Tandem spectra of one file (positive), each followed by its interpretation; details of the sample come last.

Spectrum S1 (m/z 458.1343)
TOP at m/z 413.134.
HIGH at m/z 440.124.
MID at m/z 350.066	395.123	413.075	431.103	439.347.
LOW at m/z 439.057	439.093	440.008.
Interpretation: Neutral losses: H2O to 440.124. Formula candidates: C25H20N3O6+ (58% of fragment height). Top candidate: [M+H]+ of C25H19N3O6. Assuming C25H20N3O6+: main product ions: 440.124 C25H18N3O5+, 413.075 C23H13N2O6+, 350.066 C19H12NO6+. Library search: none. It comes off at 50.0 min.

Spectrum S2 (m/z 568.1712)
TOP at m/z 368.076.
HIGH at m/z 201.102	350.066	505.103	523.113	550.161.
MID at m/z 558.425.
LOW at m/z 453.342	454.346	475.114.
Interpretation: Neutral losses: H2O to 550.161, C2H7N to 523.113. Formula candidates: C31H26N3O8+ (83% of fragment height). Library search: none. It comes off at 50.4 min.

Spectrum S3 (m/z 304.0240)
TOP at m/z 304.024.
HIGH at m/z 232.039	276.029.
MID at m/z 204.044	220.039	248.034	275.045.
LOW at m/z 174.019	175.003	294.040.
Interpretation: Reads as metal adduct ion. Estimated probability 0.57. It comes off at 50.7 min.

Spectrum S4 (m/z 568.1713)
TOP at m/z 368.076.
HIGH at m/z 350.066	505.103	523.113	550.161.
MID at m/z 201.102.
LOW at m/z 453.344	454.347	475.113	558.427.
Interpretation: Neutral losses: H2O to 550.161, C2H7N to 523.113. Formula candidates: C31H26N3O8+ (82% of fragment height). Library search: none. It comes off at 51.5 min.

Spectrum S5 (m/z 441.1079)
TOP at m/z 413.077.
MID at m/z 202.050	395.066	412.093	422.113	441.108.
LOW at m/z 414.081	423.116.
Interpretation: Best ion formula, uncertain: C25H17N2O6+. Estimated probability 0.54. It comes off at 51.7 min.
Peak formulas, by exact mass: m/z 202.050 C11H8NO3+ | m/z 413.077 C23H13N2O6+ (loss of C2H4) | m/z 441.108 C25H17N2O6+ precursor
Chance of each structure for C25H16N2O6 [M+H]+: CCOC(=O)c1ccc(N2C(=O)c3ccc(-c4nc5ccccc5c(=O)o4)cc3C2=O)cc1 (9%) | CCOC(=O)c1cccc(N2C(=O)c3ccc(-c4nc5ccccc5c(=O)o4)cc3C2=O)c1 (in silico) (4%) | not listed (87%)

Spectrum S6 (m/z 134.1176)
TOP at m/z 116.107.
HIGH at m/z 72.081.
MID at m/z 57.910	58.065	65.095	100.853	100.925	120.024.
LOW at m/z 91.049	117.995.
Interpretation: Best ion formula, uncertain: C6H16NO2+. The call may need more than this one scan. Estimated probability 0.84. It comes off at 51.7 min.
Peak formulas, by exact mass: m/z 58.065 C3H8N+ (loss of C3H8O2) | m/z 72.081 C4H10N+ (loss of C2H6O2) | m/z 116.107 C6H14NO+ (loss of H2O)

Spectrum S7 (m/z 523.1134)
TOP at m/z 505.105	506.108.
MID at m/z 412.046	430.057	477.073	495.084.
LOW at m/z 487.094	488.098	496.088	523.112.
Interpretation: Neutral losses: H2O to 505.105, C2H4 to 495.084. Formula candidates: C29H19N2O8+ (93% of fragment height); C21H23N4O10S+ (100% of fragment height). Top candidate: [M+H]+ of C29H18N2O8. Assuming C29H19N2O8+: fragments: 505.105 C29H17N2O7+, 495.084 C27H15N2O8+, 487.094 C29H15N2O6+, 430.057 C23H12NO8+. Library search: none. It comes off at 52.1 min.

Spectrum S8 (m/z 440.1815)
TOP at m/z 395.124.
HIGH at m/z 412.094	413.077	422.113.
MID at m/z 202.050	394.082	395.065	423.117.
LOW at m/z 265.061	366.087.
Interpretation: C23H26N3O6+; most likely C23H25N3O6 as [M+H]+. No structure assigned. It comes off at 52.4 min.

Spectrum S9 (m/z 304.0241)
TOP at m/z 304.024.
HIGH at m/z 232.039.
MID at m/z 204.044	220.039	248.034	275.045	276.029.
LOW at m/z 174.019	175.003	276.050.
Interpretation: Reads as metal adduct ion. Estimated probability 0.57. It comes off at 52.5 min.

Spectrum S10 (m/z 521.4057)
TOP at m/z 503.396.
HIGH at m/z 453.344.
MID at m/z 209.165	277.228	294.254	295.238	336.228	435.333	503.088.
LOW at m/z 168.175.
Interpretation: C29H53N4O4+; most likely C29H52N4O4 as [M+H]+. No structure assigned. Estimated probability 0.81. It comes off at 52.9 min.
Peak formulas, by exact mass: m/z 168.175 C11H22N+ | m/z 209.165 C12H21N2O+ | m/z 277.228 C17H29N2O+ | m/z 294.254 C17H32N3O+ | m/z 295.238 C17H31N2O2+ | m/z 336.228 C18H30N3O3+ | m/z 435.333 C24H43N4O3+ (loss of C5H10O) | m/z 453.344 C24H45N4O4+ (loss of C5H8) | m/z 503.396 C29H51N4O3+ (loss of H2O)

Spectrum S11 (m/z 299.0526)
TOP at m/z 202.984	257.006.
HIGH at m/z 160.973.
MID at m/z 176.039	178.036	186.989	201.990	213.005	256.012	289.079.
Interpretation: Best ion formula, uncertain: C14H15Cl2N2O+. The selected precursor is its M+2 isotope peak. It comes off at 53.1 min.

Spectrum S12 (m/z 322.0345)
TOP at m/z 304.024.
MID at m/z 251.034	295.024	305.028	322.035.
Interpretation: Neutral losses: H2O to 304.024, HCN to 295.024. Formula candidates: C9H12N3O8S+ (78% of fragment height). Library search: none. It comes off at 53.1 min.

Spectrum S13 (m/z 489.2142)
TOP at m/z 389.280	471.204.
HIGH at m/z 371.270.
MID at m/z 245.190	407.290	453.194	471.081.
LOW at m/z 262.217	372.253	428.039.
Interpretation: Neutral losses: H2O to 471.204, 2 H2O to 453.194. No formula scored well. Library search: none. It comes off at 54.2 min.

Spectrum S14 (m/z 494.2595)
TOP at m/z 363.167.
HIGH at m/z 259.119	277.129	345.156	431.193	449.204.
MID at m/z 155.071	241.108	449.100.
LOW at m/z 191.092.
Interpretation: Neutral losses: C2H7N to 449.204. Formula candidates: C22H40NO11+ (82% of fragment height). Assuming C22H40NO11+: assigned ions: 449.204 C20H33O11+, 431.193 C20H31O10+, 363.167 C16H27O9+, 345.156 C16H25O8+, 277.129 C12H21O7+, 259.119 C12H19O6+, 241.108 C12H17O5+, 191.092 C8H15O5+, 155.071 C8H11O3+. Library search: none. It comes off at 54.6 min.

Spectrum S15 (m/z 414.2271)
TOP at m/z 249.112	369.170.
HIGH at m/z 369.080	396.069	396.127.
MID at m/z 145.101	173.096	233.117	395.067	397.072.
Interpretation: Neutral losses: C2H7N to 369.170. No formula scored well. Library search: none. It comes off at 54.7 min.

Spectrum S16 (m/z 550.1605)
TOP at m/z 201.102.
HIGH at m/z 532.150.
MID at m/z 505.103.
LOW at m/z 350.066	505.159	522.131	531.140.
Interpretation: Neutral losses: H2O to 532.150, C2H7N to 505.103. No formula scored well. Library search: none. It comes off at 55.5 min.

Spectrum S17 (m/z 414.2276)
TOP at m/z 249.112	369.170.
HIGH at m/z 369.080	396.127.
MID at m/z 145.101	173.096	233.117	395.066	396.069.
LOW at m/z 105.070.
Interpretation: Neutral losses: C2H7N to 369.170. No formula scored well. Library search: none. It comes off at 55.8 min.

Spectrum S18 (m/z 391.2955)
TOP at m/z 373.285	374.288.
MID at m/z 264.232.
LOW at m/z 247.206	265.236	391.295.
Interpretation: Best ion formula, uncertain: C23H39N2O3+. Estimated probability 0.88. It comes off at 55.9 min.
Peak formulas, by exact mass: m/z 264.232 C17H30NO+ | m/z 373.285 C23H37N2O2+ (loss of H2O) | m/z 391.295 C23H39N2O3+ precursor

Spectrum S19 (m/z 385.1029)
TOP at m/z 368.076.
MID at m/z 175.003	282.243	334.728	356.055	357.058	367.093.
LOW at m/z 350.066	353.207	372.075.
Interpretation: Best ion formula, uncertain: C19H17N2O7+. Estimated probability 0.61. It comes off at 56.2 min.
Peak formulas, by exact mass: m/z 350.066 C19H12NO6+ (loss of H2O + NH3) | m/z 367.093 C19H15N2O6+ (loss of H2O) | m/z 368.076 C19H14NO7+ (loss of NH3)
Chance of each structure for C19H16N2O7 [M+H]+: NC(=O)C1=C(O)C2(O)C(=O)c3c(cc4cccc(O)c4c3O)CC2C(N)C1=O (48%) | not listed (52%)

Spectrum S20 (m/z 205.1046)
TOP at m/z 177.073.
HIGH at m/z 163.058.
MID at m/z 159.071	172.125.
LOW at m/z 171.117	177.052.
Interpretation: Best ion formula, uncertain: C13H17S+. Estimated probability 0.85. It comes off at 57.0 min.
Peak formulas, by exact mass: m/z 163.058 C10H11S+ (loss of C3H6) | m/z 172.125 C13H16+• | m/z 177.073 C11H13S+ (loss of C2H4)

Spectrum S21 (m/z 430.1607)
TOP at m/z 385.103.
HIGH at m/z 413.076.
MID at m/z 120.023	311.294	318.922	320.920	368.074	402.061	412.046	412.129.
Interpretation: Best ion formula, uncertain: C21H24N3O7+. It comes off at 57.9 min.

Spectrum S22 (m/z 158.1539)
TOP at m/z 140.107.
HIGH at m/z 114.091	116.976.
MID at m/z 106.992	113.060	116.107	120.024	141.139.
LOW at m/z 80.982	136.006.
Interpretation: C9H20NO+; most likely C9H19NO as [M+H]+. No structure assigned. Some main peaks are unassigned, so the spectrum may be mixed. It comes off at 58.2 min.

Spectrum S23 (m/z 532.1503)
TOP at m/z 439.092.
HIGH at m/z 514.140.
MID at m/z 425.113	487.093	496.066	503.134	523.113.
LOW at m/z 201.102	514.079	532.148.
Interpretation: C31H22N3O6+; most likely C31H21N3O6 as [M+H]+. No structure assigned. Estimated probability 0.72. It comes off at 58.4 min.
Peak formulas, by exact mass: m/z 425.113 C25H17N2O5+ | m/z 439.092 C25H15N2O6+ (loss of C6H7N) | m/z 487.093 C29H15N2O6+ (loss of C2H7N) | m/z 514.140 C31H20N3O5+ (loss of H2O) | m/z 532.148 C31H22N3O6+ precursor
Chance of each structure for C31H21N3O6 [M+H]+: O=C(O)c1ccccc1C(=O)c1ccc(O)c(N=Nc2c(O)c(C(=O)Nc3ccccc3)cc3ccccc23)c1 (15%) | not listed (85%)

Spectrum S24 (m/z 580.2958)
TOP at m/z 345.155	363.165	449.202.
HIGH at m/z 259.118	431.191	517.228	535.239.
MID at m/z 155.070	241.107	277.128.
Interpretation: C26H46NO13+; most likely C26H42O13 as [M+NH4]+. No structure assigned. Likely class: Carboxylic acids and derivatives. Estimated probability 0.88. It comes off at 58.6 min.
Peak formulas, by exact mass: m/z 155.070 C8H11O3+ | m/z 241.107 C12H17O5+ | m/z 259.118 C12H19O6+ | m/z 277.128 C12H21O7+ | m/z 345.155 C16H25O8+ | m/z 363.165 C16H27O9+ | m/z 431.191 C20H31O10+ | m/z 449.202 C20H33O11+ | m/z 517.228 C24H37O12+ (loss of C2H9NO) | m/z 535.239 C24H39O13+ (loss of C2H7N)
Chance of each structure for C26H42O13 [M+NH4]+: CCOC(=O)CC(C)OC(=O)CC(C)OC(=O)CC(C)OC(=O)CC(C)OC(=O)CC(C)OC(=O)CC(C)O (in silico) (18%) | not listed (82%)

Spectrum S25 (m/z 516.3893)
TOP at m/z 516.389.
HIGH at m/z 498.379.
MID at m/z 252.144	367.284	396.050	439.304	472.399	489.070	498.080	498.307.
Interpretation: Best ion formula, uncertain: C28H54NO7+. Estimated probability 0.81. It comes off at 58.8 min.
Peak formulas, by exact mass: m/z 252.144 C10H22NO6+ | m/z 367.284 C22H39O4+ | m/z 439.304 C25H43O6+ (loss of C3H11NO) | m/z 472.399 C27H54NO5+ (loss of CO2) | m/z 498.379 C28H52NO6+ (loss of H2O) | m/z 516.389 C28H54NO7+ precursor

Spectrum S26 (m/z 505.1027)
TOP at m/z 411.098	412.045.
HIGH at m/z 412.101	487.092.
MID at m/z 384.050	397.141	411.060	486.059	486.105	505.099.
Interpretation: Best ion formula, uncertain: C29H17N2O7+. Estimated probability 0.62. It comes off at 58.8 min.
Peak formulas, by exact mass: m/z 487.092 C29H15N2O6+ (loss of H2O) | m/z 505.099 C29H17N2O7+ precursor

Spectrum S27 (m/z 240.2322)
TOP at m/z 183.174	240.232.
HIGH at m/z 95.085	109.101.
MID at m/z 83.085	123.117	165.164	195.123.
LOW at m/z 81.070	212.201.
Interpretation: Best ion formula, uncertain: C15H30NO+. Estimated probability 0.60. It comes off at 59.6 min.
Peak formulas, by exact mass: m/z 81.070 C6H9+ | m/z 83.085 C6H11+ | m/z 95.085 C7H11+ | m/z 109.101 C8H13+ | m/z 123.117 C9H15+ | m/z 165.164 C12H21+ (loss of C3H9NO) | m/z 183.174 C12H23O+ (loss of C3H7N) | m/z 212.201 C13H26NO+ (loss of C2H4) | m/z 240.232 C15H30NO+ precursor

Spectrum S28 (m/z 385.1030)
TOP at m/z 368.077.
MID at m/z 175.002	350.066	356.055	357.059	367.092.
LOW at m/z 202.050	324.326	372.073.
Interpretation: Neutral losses: NH3 to 368.077, H2O to 367.092. Formula candidates: C19H17N2O7+ (52% of fragment height). Assuming C19H17N2O7+: main product ions: 368.077 C19H14NO7+, 367.092 C19H15N2O6+, 350.066 C19H12NO6+. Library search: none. It comes off at 59.7 min.

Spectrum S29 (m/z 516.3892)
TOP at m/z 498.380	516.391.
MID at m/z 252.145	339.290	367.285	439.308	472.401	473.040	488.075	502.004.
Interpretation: Best ion formula, uncertain: C28H54NO7+. Estimated probability 0.66. It comes off at 59.8 min.
Peak formulas, by exact mass: m/z 252.145 C10H22NO6+ | m/z 339.290 C21H39O3+ | m/z 367.285 C22H39O4+ | m/z 439.308 C25H43O6+ (loss of C3H11NO) | m/z 472.401 C27H54NO5+ (loss of CO2) | m/z 498.380 C28H52NO6+ (loss of H2O) | m/z 516.391 C28H54NO7+ precursor
Chance of each structure for C28H53NO7 [M+H]+: LDGCC 18:1, CCCCCCCCC=CCCCCCCCC(=O)OCC(O)COC(OCC[N+](C)(C)C)C(=O)[O-] (14%) | not listed (86%)

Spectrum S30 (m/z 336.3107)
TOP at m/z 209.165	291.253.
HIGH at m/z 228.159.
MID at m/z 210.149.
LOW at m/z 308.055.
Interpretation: Neutral losses: C2H7N to 291.253. No formula scored well. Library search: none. It comes off at 59.8 min.

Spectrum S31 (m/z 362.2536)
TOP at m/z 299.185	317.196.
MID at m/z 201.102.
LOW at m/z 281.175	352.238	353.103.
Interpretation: Neutral losses: C2H7N to 317.196. Formula candidates: C18H36NO6+ (68% of fragment height). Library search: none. It comes off at 60.1 min.

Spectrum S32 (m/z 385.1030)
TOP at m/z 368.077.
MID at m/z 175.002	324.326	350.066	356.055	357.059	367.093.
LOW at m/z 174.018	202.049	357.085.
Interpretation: Best ion formula, uncertain: C19H17N2O7+. Estimated probability 0.61. It comes off at 60.9 min.
Peak formulas, by exact mass: m/z 350.066 C19H12NO6+ (loss of H2O + NH3) | m/z 367.093 C19H15N2O6+ (loss of H2O) | m/z 368.077 C19H14NO7+ (loss of NH3)
Chance of each structure for C19H16N2O7 [M+H]+: NC(=O)C1=C(O)C2(O)C(=O)c3c(cc4cccc(O)c4c3O)CC2C(N)C1=O (48%) | not listed (52%)

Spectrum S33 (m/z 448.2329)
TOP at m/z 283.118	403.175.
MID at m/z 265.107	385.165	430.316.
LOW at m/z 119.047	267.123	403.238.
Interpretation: Neutral losses: C2H7N to 403.175. Formula candidates: C24H34NO7+ (84% of fragment height). Assuming C24H34NO7+: fragment formulas: 403.175 C22H27O7+, 385.165 C22H25O6+, 283.118 C14H19O6+, 265.107 C14H17O5+. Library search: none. It comes off at 61.0 min.

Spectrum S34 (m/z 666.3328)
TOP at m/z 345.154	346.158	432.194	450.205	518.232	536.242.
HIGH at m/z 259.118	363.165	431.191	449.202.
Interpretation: Best ion formula, uncertain: C30H52NO15+. A better scan would help confirm this. Estimated probability 0.89. It comes off at 61.1 min.
Peak formulas, by exact mass: m/z 259.118 C12H19O6+ | m/z 345.154 C16H25O8+ | m/z 346.158 C26H20N+ | m/z 363.165 C16H27O9+ | m/z 431.191 C20H31O10+ | m/z 449.202 C20H33O11+

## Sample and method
Source given for the study: environmental samples
Mass spectrometer: LTQ Orbitrap Velos Pro
Microcosm type: biotic
Setting: East Elk stream
Material: stream water
Treatment: DBNPA biocide
Time: day 14
Health: hydraulic fracturing unimpacted
Project: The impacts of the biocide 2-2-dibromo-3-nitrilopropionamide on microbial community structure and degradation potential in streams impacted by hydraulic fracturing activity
